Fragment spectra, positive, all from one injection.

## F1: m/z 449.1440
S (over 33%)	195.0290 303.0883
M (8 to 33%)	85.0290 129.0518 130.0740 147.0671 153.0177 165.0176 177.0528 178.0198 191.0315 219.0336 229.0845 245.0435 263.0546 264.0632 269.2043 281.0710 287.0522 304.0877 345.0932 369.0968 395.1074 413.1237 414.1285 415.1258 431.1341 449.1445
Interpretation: C22H25O10+; most likely C22H24O10 as [M+H]+. No structure assigned. Retention time: 165 s.

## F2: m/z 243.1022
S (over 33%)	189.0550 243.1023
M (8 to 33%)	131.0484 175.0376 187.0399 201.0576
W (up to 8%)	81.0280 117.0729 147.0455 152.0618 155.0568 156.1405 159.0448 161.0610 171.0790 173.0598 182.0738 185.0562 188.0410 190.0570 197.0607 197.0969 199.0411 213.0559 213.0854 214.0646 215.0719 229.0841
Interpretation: Neutral losses: C4H8 to 187.0399. No formula scored well. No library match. Retention time: 167 s.

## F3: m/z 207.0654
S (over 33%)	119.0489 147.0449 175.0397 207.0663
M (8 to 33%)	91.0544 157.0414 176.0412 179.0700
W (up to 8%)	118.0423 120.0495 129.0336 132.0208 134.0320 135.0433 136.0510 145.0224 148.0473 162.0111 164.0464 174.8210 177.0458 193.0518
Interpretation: Likely Sinapic acid, COc1cc(C=CC(=O)O)cc(OC)c1O (C11H12O5, [M+H-H2O]+). Retention time: 168 s.
Ranked candidates for C11H12O5 [M+H-H2O]+: Sinapic acid, COc1cc(C=CC(=O)O)cc(OC)c1O: 82%; other: 18%
Assigned peaks: 91.0544 C7H7+ benzyl/tropylium; 119.0489 C8H7O+ loss of C3H4O3; 147.0449 C9H7O2+ coumaroyl acylium; 175.0397 C10H7O3+ loss of CH4O; 179.0700 C10H11O3+ loss of CO; 207.0663 C11H11O4+ (precursor)

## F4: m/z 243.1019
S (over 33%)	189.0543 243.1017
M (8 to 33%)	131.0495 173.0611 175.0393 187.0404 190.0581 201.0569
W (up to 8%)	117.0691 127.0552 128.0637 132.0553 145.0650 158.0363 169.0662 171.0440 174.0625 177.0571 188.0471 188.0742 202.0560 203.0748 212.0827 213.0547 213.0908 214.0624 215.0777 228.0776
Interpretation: The ion is C15H15O3+. A better scan would help confirm this. Retention time: 168 s.
Assigned peaks: 117.0691 C9H9+; 127.0552 C10H7+; 131.0495 C9H7O+; 145.0650 C10H9O+ loss of C5H6O2; 171.0440 C11H7O2+ loss of C4H8O; 175.0393 C10H7O3+ loss of C5H8; 189.0543 C11H9O3+ loss of C4H6; 213.0547 C13H9O3+ loss of C2H6; 213.0908 C14H13O2+ loss of CH2O; 243.1017 C15H15O3+ (precursor)

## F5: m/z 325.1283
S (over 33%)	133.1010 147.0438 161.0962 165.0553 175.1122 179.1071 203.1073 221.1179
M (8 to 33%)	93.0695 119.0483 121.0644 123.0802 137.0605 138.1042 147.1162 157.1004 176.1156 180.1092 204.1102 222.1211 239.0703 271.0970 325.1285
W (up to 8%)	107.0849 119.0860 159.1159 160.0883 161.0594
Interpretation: C16H21O7+; most likely C16H20O7 as [M+H]+. No structure assigned. Retention time: 169 s.
Assigned peaks: 93.0695 C7H9+; 107.0849 C8H11+; 119.0483 C8H7O+; 119.0860 C9H11+; 121.0644 C8H9O+; 123.0802 C8H11O+; 133.1010 C10H13+; 137.0605 C8H9O2+; 147.0438 C9H7O2+; 147.1162 C11H15+; 157.1004 C12H13+; 159.1159 C12H15+; 161.0594 C10H9O2+; 161.0962 C11H13O+; 165.0553 C9H9O3+; 175.1122 C12H15O+; 179.1071 C11H15O2+; 203.1073 C13H15O2+; 221.1179 C13H17O3+; 239.0703 C15H11O3+ loss of CH10O4; 271.0970 C16H15O4+ loss of 3 H2O; 325.1285 C16H21O7+ (precursor)

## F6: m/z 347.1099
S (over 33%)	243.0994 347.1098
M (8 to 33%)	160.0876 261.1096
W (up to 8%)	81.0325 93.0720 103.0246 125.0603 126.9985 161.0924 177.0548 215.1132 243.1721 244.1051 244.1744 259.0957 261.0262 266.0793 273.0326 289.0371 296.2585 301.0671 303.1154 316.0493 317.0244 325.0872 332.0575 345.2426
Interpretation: Ion formula probably C16H20NaO7+. Retention time: 169 s.
Assigned peaks: 125.0603 C7H9O2+; 160.0876 C11H12O+•; 177.0548 C10H9O3+; 243.0994 C13H16NaO3+; 261.1096 C13H18NaO4+ loss of C3H2O3; 347.1098 C16H20NaO7+ (precursor)

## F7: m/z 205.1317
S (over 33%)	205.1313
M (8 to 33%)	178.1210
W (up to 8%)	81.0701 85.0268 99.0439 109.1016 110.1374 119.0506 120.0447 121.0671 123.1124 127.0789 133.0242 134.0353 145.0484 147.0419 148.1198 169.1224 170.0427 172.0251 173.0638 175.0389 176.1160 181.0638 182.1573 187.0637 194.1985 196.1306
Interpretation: The ion is C10H18N2NaO+. A better scan would help confirm this. Retention time: 171 s.
Assigned peaks: 81.0701 C6H9+; 109.1016 C8H13+ loss of C2H5N2NaO; 178.1210 C9H17NNaO+ loss of HCN; 205.1313 C10H18N2NaO+ (precursor)

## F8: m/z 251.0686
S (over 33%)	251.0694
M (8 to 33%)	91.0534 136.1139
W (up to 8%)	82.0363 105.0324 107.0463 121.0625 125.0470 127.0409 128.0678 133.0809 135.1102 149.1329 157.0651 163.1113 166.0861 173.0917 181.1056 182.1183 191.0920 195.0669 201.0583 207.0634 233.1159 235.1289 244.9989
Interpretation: Ion formula probably C14H12NaO3+. Another ion of the same compound would help confirm this. Retention time: 173 s.

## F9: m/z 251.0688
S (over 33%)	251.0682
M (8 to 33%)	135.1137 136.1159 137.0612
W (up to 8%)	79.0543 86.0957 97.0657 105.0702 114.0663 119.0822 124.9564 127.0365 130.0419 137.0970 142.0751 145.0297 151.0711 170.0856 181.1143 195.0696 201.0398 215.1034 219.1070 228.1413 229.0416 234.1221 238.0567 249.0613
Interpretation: By mass alone: 105.0702 C8H9+, 79.0543 C6H7+. No formula scored well. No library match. Retention time: 174 s.

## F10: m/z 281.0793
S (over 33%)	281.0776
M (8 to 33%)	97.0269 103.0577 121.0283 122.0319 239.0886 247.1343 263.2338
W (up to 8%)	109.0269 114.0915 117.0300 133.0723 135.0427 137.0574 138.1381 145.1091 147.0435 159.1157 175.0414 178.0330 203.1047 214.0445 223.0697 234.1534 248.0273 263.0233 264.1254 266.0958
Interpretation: Ion formula probably C15H14NaO4+. A better scan would help confirm this. Retention time: 175 s.

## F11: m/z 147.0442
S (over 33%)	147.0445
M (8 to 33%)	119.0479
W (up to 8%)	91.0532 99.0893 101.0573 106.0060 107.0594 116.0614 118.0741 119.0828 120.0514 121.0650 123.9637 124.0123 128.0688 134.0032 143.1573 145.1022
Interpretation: The ion is C9H7O2+. Retention time: 177 s.

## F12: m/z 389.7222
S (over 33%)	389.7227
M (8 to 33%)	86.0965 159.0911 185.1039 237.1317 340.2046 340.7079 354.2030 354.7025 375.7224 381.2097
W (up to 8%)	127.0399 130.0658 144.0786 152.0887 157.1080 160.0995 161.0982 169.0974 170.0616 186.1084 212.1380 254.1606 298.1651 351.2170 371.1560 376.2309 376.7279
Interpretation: By mass alone: 169.0974 C8H13N2O2+, 159.0911 C10H11N2+, 157.1080 C6H13N4O+, 86.0965 C5H12N+. Commonly read as 159.0911 (tryptophan immonium), 86.0965 (leucine or isoleucine immonium), though other structures fit. No formula scored well. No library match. Retention time: 179 s.

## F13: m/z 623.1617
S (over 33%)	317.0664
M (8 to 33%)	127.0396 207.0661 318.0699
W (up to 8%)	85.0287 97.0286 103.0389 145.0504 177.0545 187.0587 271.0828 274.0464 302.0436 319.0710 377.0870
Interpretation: [M+H]+ of C28H30O16; a weak lead is COc1cc(-c2oc3cc(O)cc(O)c3c(=O)c2OC2OC(COC(=O)CC(C)(O)CC(=O)O)C(O)C(O)C2O)ccc1O or something close to it. Retention time: 180 s.
Ranked candidates for C28H30O16 [M+H]+: COc1cc(-c2oc3cc(O)cc(O)c3c(=O)c2OC2OC(COC(=O)CC(C)(O)CC(=O)O)C(O)C(O)C2O)ccc1O: 19%; other: 81%
Assigned peaks: 103.0389 C4H7O3+; 127.0396 C6H7O3+; 145.0504 C6H9O4+; 207.0661 C11H11O4+; 317.0664 C16H13O7+

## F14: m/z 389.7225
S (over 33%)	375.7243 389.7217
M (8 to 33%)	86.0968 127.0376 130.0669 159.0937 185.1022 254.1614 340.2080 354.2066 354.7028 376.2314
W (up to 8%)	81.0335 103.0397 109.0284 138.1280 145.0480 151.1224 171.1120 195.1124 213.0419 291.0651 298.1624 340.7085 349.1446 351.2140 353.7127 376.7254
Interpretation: By mass alone: 138.1280 C9H16N+, 109.0284 C6H5O2+, 86.0968 C5H12N+, 81.0335 C5H5O+. Commonly read as 86.0968 (leucine or isoleucine immonium), though other structures fit. No formula scored well. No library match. Retention time: 180 s.

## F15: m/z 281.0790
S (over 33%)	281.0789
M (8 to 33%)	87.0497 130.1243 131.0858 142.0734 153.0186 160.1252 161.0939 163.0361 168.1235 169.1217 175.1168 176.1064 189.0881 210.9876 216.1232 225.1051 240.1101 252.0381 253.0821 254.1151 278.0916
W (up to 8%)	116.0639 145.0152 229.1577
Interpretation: Ion formula probably C15H14NaO4+. A better scan would help confirm this. Retention time: 180 s.

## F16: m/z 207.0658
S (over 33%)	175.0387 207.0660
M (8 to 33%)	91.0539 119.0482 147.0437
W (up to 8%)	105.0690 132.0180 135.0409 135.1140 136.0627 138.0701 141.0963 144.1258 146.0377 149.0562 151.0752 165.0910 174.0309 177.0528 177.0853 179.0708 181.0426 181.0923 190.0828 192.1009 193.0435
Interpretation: The ion is C11H11O4+. A better scan would help confirm this. Retention time: 180 s.
Ranked candidates for C11H12O5 [M+H-H2O]+: Sinapic acid, COc1cc(C=CC(=O)O)cc(OC)c1O: 30%; other: 70%
Assigned peaks: 91.0539 C7H7+; 119.0482 C8H7O+ loss of C3H4O3; 147.0437 C9H7O2+ loss of C2H4O2; 151.0752 C9H11O2+ loss of C2O2; 175.0387 C10H7O3+ loss of CH4O; 179.0708 C10H11O3+ loss of CO; 207.0660 C11H11O4+ (precursor)

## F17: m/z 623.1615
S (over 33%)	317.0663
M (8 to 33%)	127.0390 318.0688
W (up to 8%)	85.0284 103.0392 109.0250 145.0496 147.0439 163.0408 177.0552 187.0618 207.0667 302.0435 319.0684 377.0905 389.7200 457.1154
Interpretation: [M+H]+ of C28H30O16; a weak lead is COc1cc(-c2oc3cc(O)cc(O)c3c(=O)c2OC2OC(COC(=O)CC(C)(O)CC(=O)O)C(O)C(O)C2O)ccc1O or something close to it. Retention time: 181 s.
Ranked candidates for C28H30O16 [M+H]+: COc1cc(-c2oc3cc(O)cc(O)c3c(=O)c2OC2OC(COC(=O)CC(C)(O)CC(=O)O)C(O)C(O)C2O)ccc1O: 55%; other: 45%
Assigned peaks: 85.0284 C4H5O2+; 127.0390 C6H7O3+; 145.0496 C6H9O4+; 177.0552 C10H9O3+; 317.0663 C16H13O7+

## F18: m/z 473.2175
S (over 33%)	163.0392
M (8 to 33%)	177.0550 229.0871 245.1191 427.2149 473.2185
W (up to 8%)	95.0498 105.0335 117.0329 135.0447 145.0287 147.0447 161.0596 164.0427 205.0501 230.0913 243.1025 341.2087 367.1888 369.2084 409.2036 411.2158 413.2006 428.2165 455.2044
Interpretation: Ion formula probably C26H33O8+. Retention time: 182 s.
Assigned peaks: 105.0335 C7H5O+; 135.0447 C8H7O2+; 145.0287 C9H5O2+; 161.0596 C10H9O2+; 163.0392 C9H7O3+; 177.0550 C10H9O3+; 243.1025 C15H15O3+; 473.2185 C26H33O8+ (precursor)

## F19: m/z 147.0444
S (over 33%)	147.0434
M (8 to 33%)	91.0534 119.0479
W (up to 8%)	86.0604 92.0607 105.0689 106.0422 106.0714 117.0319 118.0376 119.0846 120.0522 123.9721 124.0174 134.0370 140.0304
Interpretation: The ion is C9H7O2+. A better scan would help confirm this. Retention time: 182 s.

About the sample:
Species: Citrus sinensis
Instrument: maXis 4G
Preparation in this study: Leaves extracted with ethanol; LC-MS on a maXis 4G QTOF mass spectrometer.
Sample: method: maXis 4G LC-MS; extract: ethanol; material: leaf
Project: UCR citrus survivor study orchard samples 2018
MassIVE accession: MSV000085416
